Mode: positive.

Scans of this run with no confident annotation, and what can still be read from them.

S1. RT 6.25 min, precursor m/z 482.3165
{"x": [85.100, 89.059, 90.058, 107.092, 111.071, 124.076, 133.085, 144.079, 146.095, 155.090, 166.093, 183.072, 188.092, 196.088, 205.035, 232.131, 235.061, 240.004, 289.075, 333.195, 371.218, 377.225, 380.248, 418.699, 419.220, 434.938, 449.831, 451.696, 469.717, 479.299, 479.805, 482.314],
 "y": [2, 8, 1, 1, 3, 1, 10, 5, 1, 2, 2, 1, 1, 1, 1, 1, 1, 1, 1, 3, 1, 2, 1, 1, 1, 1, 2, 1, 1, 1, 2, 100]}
Fragments with one fitting formula: 124.076 C7H10NO+, 89.059 C4H9O2+, 85.100 C6H13+. Often a marker: 89.059 (polyethylene glycol unit); isomers are possible.

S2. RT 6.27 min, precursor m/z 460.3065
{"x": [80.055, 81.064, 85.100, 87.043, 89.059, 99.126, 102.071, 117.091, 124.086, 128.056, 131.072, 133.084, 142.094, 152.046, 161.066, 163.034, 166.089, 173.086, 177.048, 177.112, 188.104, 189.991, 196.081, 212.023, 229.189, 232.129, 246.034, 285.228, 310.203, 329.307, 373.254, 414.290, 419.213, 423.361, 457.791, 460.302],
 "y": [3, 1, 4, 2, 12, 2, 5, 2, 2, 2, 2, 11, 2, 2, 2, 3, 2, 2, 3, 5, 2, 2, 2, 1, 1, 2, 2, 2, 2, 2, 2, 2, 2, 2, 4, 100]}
Fragments with one fitting formula: 124.086 C6H10N3+, 89.059 C4H9O2+, 85.100 C6H13+. Often a marker: 89.059 (polyethylene glycol unit); isomers are possible.

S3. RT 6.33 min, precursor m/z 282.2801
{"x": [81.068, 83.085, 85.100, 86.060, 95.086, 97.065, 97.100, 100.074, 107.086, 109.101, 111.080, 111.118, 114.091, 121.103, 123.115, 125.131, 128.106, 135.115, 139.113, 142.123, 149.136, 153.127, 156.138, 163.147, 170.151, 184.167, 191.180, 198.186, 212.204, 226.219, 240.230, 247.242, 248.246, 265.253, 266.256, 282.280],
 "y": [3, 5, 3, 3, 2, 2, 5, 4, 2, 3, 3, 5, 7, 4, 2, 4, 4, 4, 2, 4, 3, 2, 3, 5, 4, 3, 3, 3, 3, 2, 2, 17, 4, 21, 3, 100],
 "annotation": ["", "C6H11+", "C6H13+", "C4H8NO+", "C7H11+", "C6H9O+", "C7H13+", "", "C8H11+", "C8H13+", "C7H11O+", "", "C6H12NO+", "", "", "C9H17+", "C7H14NO+", "", "C9H15O+", "C8H16NO+", "", "C10H17O+", "C9H18NO+", "", "", "", "", "C12H24NO+", "", "", "", "C18H31+", "", "C18H33O+", "", "C18H36NO+ precursor"]}
Likely formula C18H35NO ([M+H]+, ion C18H36NO+). Likely class: Fatty Acyls.
